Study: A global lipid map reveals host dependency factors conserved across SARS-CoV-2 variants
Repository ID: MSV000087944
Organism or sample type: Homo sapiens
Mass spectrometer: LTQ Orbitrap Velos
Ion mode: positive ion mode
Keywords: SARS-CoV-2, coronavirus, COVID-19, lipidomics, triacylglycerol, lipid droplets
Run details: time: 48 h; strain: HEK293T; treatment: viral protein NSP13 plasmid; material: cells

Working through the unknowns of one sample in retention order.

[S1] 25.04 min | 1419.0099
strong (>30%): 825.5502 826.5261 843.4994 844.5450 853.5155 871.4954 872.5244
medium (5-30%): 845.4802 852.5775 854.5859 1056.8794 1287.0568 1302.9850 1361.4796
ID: Best ion formula, uncertain: C77H146NO17P2+. Some main peaks are unassigned, so the spectrum may be mixed.

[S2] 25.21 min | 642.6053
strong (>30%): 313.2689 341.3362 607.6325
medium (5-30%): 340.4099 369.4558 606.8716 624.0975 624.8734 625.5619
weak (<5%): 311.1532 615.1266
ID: Best ion formula, uncertain: C39H80NO5+. Some main peaks are unassigned, so the spectrum may be mixed.

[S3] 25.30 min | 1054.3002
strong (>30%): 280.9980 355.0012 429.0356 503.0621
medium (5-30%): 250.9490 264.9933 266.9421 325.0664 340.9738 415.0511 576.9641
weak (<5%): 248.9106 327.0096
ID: Likely siloxane background ion. A better scan would help confirm this. Estimated probability 0.93.

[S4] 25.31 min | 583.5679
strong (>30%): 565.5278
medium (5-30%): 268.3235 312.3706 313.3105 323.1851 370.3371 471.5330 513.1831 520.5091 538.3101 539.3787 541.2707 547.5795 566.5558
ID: The ion is C37H75O4+. A better scan would help confirm this. Some main peaks are unassigned, so the spectrum may be mixed.

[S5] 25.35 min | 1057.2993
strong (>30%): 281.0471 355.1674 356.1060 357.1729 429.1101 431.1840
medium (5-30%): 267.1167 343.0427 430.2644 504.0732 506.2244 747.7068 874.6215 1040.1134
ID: Likely siloxane background ion. A better scan would help confirm this. Estimated probability 0.93.

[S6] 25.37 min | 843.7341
strong (>30%): 184.0379 [C4H11NO5P+]
medium (5-30%): 561.4918 571.5203 587.5188 [C35H72O4P+] 589.5280 615.6478 [C43H83O+] 783.8399 825.9077
weak (<5%): 825.1227
ID: A weak lead: SM 44:1;O2, C49H100N2O6P, [M]+. Estimated probability 0.51.

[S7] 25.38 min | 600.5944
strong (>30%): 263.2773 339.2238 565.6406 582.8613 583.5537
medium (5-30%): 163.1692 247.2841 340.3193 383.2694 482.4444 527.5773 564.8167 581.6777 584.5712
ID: Best ion formula, uncertain: C37H78NO4+. A better scan would help confirm this.

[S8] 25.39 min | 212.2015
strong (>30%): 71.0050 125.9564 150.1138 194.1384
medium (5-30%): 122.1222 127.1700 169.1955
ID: Best ion formula, uncertain: C13H26NO+. Some main peaks are unassigned, so the spectrum may be mixed.

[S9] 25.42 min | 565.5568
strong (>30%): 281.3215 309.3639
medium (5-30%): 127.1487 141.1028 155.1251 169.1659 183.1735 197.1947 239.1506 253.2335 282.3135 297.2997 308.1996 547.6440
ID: Low-mass fragments fit 141.1028 C7H13N2O+, 127.1487 C9H19+. No formula scored well. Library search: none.

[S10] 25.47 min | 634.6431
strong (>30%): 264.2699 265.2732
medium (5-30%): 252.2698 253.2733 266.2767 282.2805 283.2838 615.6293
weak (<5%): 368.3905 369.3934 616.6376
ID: Likely inorganic or metal-containing ion. A better scan would help confirm this. Estimated probability 0.78.

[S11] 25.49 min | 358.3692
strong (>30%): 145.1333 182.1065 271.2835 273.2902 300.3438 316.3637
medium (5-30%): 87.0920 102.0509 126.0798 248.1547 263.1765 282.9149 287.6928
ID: Best ion formula, uncertain: C22H48NO2+.

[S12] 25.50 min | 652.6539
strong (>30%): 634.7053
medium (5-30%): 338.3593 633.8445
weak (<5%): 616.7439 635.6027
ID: The ion is C42H84NO3+. What was isolated is the M+2 isotope of that ion.

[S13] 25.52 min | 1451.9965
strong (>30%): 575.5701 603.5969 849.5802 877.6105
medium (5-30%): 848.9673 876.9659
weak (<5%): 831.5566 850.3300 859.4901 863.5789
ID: Best ion formula, uncertain: C79H146NaO17P2+. A better scan would help confirm this. Some main peaks are unassigned, so the spectrum may be mixed.

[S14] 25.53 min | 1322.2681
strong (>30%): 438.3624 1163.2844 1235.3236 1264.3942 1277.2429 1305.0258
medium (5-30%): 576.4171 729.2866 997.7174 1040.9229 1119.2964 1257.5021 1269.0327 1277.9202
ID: Best ion formula, uncertain: C84H166N2NaO6+. This ion alone may not settle the call.

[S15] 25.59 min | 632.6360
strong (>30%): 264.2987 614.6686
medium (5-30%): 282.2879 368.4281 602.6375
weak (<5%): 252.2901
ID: The ion is C42H82NO2+. A better scan would help confirm this. Some main peaks are unassigned, so the spectrum may be mixed.
